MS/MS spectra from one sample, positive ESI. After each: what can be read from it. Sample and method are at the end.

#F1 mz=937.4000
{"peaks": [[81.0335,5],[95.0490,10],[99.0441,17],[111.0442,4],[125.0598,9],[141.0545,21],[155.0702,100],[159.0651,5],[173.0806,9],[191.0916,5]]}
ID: Small ions: 155.0702 C8H11O3+, 141.0545 C7H9O3+, 125.0598 C7H9O2+, 99.0441 C5H7O2+, 95.0490 C6H7O+. No formula scored well. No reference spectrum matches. Elutes at 4.7 min.

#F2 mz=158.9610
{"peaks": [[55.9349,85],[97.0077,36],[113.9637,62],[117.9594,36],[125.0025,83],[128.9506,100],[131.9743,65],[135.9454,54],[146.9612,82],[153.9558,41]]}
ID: Reads as inorganic or metal-containing ion. Elutes at 4.7 min.

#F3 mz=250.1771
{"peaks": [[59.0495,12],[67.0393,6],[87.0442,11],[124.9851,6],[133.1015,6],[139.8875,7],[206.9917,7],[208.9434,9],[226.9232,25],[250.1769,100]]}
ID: Ion formula C13H25NNaO2+; adduct and structure open. Another ion of the same compound would help confirm this. Elutes at 4.7 min.

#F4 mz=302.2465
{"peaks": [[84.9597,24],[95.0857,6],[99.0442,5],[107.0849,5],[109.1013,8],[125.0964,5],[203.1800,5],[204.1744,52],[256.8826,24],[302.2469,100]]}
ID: Ion formula probably C20H32NO+. Elutes at 4.7 min.

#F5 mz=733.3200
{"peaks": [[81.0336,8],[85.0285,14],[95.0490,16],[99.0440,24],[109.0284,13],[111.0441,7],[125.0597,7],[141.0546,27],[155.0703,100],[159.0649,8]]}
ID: Small ions: 155.0703 C8H11O3+, 141.0546 C7H9O3+, 99.0440 C5H7O2+, 95.0490 C6H7O+, 85.0285 C4H5O2+. No formula scored well. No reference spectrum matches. Elutes at 4.7 min.

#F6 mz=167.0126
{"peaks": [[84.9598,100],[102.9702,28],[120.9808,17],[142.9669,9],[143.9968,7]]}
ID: Likely calcium adduct ion: CaC5H7N2O2+. Elutes at 4.7 min.

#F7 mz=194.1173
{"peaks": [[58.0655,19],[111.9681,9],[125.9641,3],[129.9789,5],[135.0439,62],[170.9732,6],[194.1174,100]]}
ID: Mass differences fit C3H9N to 135.0439. Ion C11H16NO2+, likely [M]+ of C11H16NO2; structure open. This scan alone may not settle the call. Elutes at 4.7 min.
Chance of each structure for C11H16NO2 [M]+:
42% (4-carboxyphenyl)methyl-trimethylazanium, C[N+](C)(C)Cc1ccc(C(=O)O)cc1
58% something else

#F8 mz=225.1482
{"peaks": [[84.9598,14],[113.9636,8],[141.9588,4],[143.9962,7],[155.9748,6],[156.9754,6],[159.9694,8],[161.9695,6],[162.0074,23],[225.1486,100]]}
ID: Ion formula C13H21O3+; adduct and structure open. This scan alone may not settle the call. Elutes at 4.7 min.

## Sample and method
Organism or sample type: Homo sapiens
Mass spectrometer: Q Exactive
Extract: 80% methanol
Time: 12:00 h
Material: saliva
Dataset: SEED - Saliva Dataset
